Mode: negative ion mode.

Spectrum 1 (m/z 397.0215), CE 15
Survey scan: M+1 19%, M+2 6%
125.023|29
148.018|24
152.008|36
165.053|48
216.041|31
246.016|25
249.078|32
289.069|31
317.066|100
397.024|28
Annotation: Mass differences fit SO3 to 317.066. Tentative composition C14H12F3O8S-. This ion alone may not settle the call. Confidence 0.75. Elutes at 3.4 min.

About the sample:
Acquired on: Waters SYNAPT G2-S
